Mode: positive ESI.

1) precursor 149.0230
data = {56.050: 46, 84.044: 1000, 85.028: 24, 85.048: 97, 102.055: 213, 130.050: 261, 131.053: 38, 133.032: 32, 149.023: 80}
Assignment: Best ion formula, uncertain: C8H5O3+. Much of the strong signal is not assigned to this ion. Retention 87 s.

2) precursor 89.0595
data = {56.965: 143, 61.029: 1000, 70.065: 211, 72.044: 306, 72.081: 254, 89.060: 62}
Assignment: Mass differences fit C2H4 to 61.029. Fragments with one fitting formula: 61.029 C2H5O2+. Retention 83 s.

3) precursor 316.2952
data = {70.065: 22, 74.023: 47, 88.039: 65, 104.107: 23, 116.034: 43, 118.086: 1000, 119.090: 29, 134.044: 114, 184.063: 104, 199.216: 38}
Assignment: Fragments with one fitting formula: 118.086 C5H12NO2+, 88.039 C3H6NO2+. Tentative formulas, best first: C17H38N3O2+ (64% of fragment height). Retention 78 s.

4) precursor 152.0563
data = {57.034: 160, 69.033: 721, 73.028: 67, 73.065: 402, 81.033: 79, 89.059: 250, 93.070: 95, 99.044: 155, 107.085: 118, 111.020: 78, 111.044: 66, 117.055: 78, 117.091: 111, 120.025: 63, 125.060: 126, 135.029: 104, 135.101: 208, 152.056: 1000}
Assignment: Mass differences fit NH3 to 135.029. Best ion formula, uncertain: C5H6N5O+. Retention 90 s.

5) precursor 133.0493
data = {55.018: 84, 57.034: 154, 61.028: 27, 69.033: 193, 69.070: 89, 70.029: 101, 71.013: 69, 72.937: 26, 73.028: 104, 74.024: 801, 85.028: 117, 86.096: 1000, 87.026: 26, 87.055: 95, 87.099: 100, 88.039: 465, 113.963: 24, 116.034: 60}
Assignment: Mass differences fit C2H4O2 to 73.028, CH2O2 + H2O to 69.033. Fragments with one fitting formula: 88.039 C3H6NO2+, 74.024 C2H4NO2+, 69.033 C4H5O+. Retention 85 s.

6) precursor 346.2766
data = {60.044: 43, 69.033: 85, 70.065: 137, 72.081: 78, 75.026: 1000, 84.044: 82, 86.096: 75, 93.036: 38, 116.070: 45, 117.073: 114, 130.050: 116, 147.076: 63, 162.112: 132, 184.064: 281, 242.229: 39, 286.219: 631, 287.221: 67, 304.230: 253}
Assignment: Mass differences fit C3H6 to 304.230. Fragments with one fitting formula: 130.050 C5H8NO3+, 70.065 C4H8N+, 69.033 C4H5O+. Retention 79 s.

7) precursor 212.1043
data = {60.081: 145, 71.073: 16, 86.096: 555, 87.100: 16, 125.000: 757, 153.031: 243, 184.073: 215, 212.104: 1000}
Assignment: Mass differences fit C2H4 to 184.073, C3H9N to 153.031. Likely 2-[ethoxy(hydroxy)phosphoryl]oxyethyl-trimethylazanium, CCOP(=O)(O)OCC[N+](C)(C)C (C7H19NO4P, [M]+). Retention 90 s.
Candidates for C7H19NO4P [M]+, with the chance of each: 2-[ethoxy(hydroxy)phosphoryl]oxyethyl-trimethylazanium, CCOP(=O)(O)OCC[N+](C)(C)C, p=79%; none of these, p=21%

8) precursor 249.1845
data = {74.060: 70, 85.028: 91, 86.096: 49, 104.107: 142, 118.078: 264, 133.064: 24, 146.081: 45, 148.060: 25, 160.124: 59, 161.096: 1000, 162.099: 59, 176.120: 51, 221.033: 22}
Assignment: Ion C16H25O2+, likely [M+H]+ of C16H24O2; structure open. Retention 83 s.

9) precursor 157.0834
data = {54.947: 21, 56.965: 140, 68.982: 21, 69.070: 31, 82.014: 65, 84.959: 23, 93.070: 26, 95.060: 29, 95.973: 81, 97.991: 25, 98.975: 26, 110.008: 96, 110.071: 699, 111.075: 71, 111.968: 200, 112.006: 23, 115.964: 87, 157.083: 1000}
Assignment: Best ion formula, uncertain: C6H14NaO3+. This scan alone may not settle the call. Retention 73 s.

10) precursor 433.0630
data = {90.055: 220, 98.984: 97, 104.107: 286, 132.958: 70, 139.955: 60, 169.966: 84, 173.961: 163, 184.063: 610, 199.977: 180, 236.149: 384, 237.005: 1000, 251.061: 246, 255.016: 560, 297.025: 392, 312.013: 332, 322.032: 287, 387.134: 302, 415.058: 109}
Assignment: Fragments with one fitting formula: 104.107 C5H14NO+, 90.055 C3H8NO2+. Tentative formulas, best first: C18H17N4O5S2+ (79% of fragment height). Retention 80 s.

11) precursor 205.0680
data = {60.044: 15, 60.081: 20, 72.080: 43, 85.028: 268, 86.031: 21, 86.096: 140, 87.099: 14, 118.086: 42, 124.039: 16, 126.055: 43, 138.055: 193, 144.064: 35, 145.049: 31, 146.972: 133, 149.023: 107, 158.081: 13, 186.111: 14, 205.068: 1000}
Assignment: Fragments with one fitting formula: 138.055 C7H8NO2+, 126.055 C6H8NO2+, 60.044 C2H6NO+. Retention 85 s.

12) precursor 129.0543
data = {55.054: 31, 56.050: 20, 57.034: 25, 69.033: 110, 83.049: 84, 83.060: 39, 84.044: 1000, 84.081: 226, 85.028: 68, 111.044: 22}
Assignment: Mass differences fit C2H4O2 to 69.033. Fragments with one fitting formula: 84.044 C4H6NO+, 83.049 C5H7O+, 69.033 C4H5O+. Retention 83 s.

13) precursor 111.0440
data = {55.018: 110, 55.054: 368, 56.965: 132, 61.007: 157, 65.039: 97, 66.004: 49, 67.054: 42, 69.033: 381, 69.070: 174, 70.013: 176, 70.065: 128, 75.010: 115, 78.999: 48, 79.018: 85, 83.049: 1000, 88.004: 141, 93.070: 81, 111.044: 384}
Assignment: Mass differences fit CO to 83.049, C2H2O to 69.033. Fragments with one fitting formula: 83.049 C5H7O+, 69.033 C4H5O+, 55.054 C4H7+. Retention 89 s.

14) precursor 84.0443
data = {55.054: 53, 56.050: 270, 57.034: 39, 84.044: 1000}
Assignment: Mass differences fit HCN to 57.034, CO to 56.050. Composition C4H6NO+; not identified further. This scan alone may not settle the call. Retention 88 s.

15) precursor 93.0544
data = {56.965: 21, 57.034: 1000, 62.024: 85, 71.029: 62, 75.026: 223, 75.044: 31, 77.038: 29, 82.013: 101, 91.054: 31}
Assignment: Mass differences fit 2 H2O to 57.034. [M+H]+ of C3H8O3; best candidate, uncertain: Glycerol, OCC(O)CO. This scan alone may not settle the call. Retention 86 s.
Candidates for C3H8O3 [M+H]+, with the chance of each: Glycerol, OCC(O)CO, p=63%; propane-1,1,2-triol, CC(O)C(O)O, p=7%; propane-1,2,2-triol, CC(O)(O)CO, p=3%; none of these, p=27%

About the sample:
Listed for the study as a whole: Aspergillaceae sp., Meruliaceae sp.
MS platform: Q Exactive Plus
Sample metadata: extract: ethanol swab extract; material: surface swab of wetted wood coupon (microbial growth); method: reverse phase LC-MS/MS, Q Exactive Plus
Dataset: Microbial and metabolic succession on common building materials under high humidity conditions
Keywords: metabolomics, built environment, wood
Accession: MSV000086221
